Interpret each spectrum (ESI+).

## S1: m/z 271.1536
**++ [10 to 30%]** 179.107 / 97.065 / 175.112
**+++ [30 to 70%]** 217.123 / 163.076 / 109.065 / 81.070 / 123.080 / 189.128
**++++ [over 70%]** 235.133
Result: Best ion formula, uncertain: C14H23O5+. This ion alone may not settle the call. Estimated probability 0.79. tR 2.0 min.

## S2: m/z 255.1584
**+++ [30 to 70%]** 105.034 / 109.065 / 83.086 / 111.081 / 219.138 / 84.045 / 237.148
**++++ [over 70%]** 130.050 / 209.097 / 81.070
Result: Composition C14H23O4+; not identified further. Estimated probability 0.99. tR 2.0 min.

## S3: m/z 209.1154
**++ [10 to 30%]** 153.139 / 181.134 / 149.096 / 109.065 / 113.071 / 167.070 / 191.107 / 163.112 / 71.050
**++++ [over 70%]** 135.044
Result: Best ion formula, uncertain: C12H17O3+. Estimated probability 0.87. tR 2.0 min.

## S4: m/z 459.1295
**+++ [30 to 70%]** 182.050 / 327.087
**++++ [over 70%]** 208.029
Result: [M+H]+ of C16H22N6O8S, probably CSc1nc(NC(=O)NC(C(=O)O)C(C)O)c2ncn(C3OC(CO)C(O)C3O)c2n1. Class: Purine nucleosides. Estimated probability 0.74. tR 2.0 min.
Chance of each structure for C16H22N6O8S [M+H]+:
- CSc1nc(NC(=O)NC(C(=O)O)C(C)O)c2ncn(C3OC(CO)C(O)C3O)c2n1: 0.74
- something else: 0.26

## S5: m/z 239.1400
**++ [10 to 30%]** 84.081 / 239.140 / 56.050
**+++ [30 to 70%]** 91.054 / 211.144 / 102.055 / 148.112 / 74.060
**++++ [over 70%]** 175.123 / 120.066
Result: Best ion formula, uncertain: C12H19N2O3+. Estimated probability 0.63. tR 2.0 min.

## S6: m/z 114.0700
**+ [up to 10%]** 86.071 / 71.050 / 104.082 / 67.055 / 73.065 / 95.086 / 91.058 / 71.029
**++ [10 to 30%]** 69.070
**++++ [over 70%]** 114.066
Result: Unassigned. tR 2.0 min.

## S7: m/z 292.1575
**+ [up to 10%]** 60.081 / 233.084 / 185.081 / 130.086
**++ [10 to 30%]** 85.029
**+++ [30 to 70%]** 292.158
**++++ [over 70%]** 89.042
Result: Best ion formula, uncertain: C13H26NO4S+. This scan alone may not settle the call. Estimated probability 0.76. tR 2.0 min.

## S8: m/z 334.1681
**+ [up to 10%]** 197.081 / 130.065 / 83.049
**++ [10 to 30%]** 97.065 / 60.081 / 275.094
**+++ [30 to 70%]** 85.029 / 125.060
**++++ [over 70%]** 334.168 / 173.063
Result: Best ion formula, uncertain: C15H28NO5S+. This ion alone may not settle the call. Estimated probability 0.68. tR 2.0 min.

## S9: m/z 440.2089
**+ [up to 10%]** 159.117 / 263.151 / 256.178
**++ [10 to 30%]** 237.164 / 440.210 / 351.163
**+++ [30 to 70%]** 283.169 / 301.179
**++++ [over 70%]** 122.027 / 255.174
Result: Best ion formula, uncertain: C22H34NO6S+. Estimated probability 0.68. tR 2.0 min.

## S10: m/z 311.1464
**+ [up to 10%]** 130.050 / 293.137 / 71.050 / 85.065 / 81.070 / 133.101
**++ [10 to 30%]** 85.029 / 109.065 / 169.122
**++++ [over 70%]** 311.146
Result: Best ion formula, uncertain: C14H24NaO6+. Estimated probability 0.59. tR 2.1 min.

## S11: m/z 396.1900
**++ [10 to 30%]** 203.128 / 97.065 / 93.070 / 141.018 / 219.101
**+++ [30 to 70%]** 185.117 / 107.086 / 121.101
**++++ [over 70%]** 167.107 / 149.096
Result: Low-mass fragments fit 121.101 C9H13+, 107.086 C8H11+, 93.070 C7H9+. tR 2.1 min.

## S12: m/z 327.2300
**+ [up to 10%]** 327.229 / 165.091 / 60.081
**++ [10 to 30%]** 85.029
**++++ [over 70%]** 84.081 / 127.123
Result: Low-mass fragments fit 127.123 C7H15N2+, 85.029 C4H5O2+, 84.081 C5H10N+. tR 2.1 min.

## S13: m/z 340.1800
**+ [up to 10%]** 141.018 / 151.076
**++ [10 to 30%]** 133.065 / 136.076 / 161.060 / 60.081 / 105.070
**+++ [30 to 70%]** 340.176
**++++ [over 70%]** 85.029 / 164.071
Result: Low-mass fragments fit 105.070 C8H9+, 85.029 C4H5O2+, 60.081 C3H10N+. tR 2.1 min.

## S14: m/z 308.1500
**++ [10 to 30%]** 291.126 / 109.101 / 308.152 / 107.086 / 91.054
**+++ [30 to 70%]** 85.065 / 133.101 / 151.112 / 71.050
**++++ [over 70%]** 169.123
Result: Best ion formula, uncertain: C16H22NO5+. This scan alone may not settle the call. Estimated probability 0.74. tR 2.1 min.

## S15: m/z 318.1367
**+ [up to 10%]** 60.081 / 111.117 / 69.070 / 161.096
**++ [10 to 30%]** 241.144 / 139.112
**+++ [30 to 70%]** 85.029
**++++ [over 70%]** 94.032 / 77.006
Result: Ranked ion formulas (unconfirmed): C14H24NO5S+ (score 0.77, explains 100%). Top candidate: [M+H]+ of C14H23NO5S. Low-mass fragments fit 111.117 C8H15+, 85.029 C4H5O2+, 69.070 C5H9+, 60.081 C3H10N+. tR 2.1 min.

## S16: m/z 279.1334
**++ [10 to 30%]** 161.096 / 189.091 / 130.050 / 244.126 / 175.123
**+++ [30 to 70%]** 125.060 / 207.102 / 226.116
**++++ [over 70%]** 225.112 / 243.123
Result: Best ion formula, uncertain: C12H20N2NaO4+. This scan alone may not settle the call. Estimated probability 0.63. tR 2.1 min.

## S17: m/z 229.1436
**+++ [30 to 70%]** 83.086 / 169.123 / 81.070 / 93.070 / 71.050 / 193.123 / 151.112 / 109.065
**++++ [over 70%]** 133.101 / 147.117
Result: Losses from the precursor: 2 H2O to 193.123, C2H4O2 to 169.123, C6H10O4 to 83.086. Low-mass fragments fit 93.070 C7H9+, 83.086 C6H11+, 81.070 C6H9+, 71.050 C4H7O+. tR 2.1 min.

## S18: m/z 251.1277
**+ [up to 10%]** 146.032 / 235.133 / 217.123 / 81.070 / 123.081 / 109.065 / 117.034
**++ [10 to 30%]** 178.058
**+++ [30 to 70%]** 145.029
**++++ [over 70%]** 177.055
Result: Composition C14H19O4+; not identified further. This scan alone may not settle the call. Estimated probability 0.95. tR 2.1 min.

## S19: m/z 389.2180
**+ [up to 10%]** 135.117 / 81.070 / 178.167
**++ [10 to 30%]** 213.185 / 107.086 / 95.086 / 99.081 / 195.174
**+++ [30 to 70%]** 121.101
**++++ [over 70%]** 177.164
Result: Likely formula C19H32O8 ([M+H]+, ion C19H33O8+). Estimated probability 0.86. tR 2.1 min.

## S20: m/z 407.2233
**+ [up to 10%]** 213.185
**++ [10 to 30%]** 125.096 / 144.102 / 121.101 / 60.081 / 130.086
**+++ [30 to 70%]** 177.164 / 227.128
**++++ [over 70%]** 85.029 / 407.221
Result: Likely formula C18H34N2O6S ([M+H]+, ion C18H35N2O6S+). Estimated probability 0.87. tR 2.1 min.
Chance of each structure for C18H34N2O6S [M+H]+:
- CCCCCC(CC(=O)OC(CC(=O)[O-])C[N+](C)(C)C)SCC(N)C(=O)O (in silico): 0.19
- something else: 0.81

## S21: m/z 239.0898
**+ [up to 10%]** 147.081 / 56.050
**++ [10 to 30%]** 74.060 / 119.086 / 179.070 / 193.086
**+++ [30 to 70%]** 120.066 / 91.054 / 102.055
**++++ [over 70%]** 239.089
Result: Composition C10H16NaO5+; not identified further. This ion alone may not settle the call. tR 2.1 min.

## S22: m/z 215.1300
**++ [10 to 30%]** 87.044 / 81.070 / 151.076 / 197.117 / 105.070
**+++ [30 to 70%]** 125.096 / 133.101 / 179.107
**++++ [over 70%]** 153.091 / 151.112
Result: Low-mass fragments fit 81.070 C6H9+. tR 2.1 min.

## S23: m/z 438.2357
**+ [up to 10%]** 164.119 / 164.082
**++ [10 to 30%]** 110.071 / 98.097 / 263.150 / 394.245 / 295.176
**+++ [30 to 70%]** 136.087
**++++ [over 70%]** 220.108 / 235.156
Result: Losses from the precursor: CO2 to 394.245, C8H13NO5 to 235.156. Low-mass fragments fit 98.097 C6H12N+. tR 2.2 min.

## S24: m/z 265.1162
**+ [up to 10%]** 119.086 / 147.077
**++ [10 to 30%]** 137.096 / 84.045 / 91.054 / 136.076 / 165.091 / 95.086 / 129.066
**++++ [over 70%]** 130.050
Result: Best ion formula, uncertain: C11H18N2NaO4+. This ion alone may not settle the call. Estimated probability 0.57. tR 2.2 min.

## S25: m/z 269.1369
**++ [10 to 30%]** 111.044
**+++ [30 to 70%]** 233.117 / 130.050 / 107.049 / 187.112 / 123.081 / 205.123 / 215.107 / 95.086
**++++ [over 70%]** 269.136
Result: Low-mass fragments fit 95.086 C7H11+. tR 2.2 min.

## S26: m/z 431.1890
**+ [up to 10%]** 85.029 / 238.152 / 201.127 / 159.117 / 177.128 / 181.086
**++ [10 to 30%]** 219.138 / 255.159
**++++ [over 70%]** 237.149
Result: Likely formula C20H30O10 ([M+H]+, ion C20H31O10+). Estimated probability 0.86. tR 2.2 min.

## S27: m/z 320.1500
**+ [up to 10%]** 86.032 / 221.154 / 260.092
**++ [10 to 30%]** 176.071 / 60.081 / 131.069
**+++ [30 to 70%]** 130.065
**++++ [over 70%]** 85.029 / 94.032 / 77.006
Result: Best ion formula, uncertain: C17H22NO5+. This ion alone may not settle the call. Estimated probability 0.84. tR 2.2 min.

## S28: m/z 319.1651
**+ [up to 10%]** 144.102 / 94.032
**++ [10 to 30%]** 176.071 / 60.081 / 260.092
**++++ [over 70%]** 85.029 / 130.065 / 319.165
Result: [M+H]+ of C17H22N2O4, probably C[N+](C)(C)CC(CC(=O)[O-])OC(=O)Cc1c[nH]c2ccccc12. Estimated probability 0.72. tR 2.2 min.
Chance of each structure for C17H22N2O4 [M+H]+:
- C[N+](C)(C)CC(CC(=O)[O-])OC(=O)Cc1c[nH]c2ccccc12: 0.72
- something else: 0.28

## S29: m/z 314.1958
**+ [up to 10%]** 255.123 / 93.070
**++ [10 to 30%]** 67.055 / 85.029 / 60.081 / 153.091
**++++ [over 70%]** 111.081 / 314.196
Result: Best ion formula, uncertain: C16H28NO5+. This scan alone may not settle the call. Estimated probability 0.72. tR 2.2 min.

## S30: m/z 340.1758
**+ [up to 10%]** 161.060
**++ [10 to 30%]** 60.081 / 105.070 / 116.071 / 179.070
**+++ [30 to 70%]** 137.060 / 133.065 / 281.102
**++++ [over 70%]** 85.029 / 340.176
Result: Likely formula C17H25NO6 ([M+H]+, ion C17H26NO6+). Class: Fatty Acyls. Estimated probability 0.84. tR 2.2 min.

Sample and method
Organism: Homo sapiens
Mass spectrometer: Q Exactive
Study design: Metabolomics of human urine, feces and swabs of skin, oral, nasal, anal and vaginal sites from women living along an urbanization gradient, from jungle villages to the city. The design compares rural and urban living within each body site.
Sample: extract: methanol; method: C18 positive ESI, Q Exactive; clinical group: healthy; material: urine
Study: Amerindians UrbanizationGradient
Accession: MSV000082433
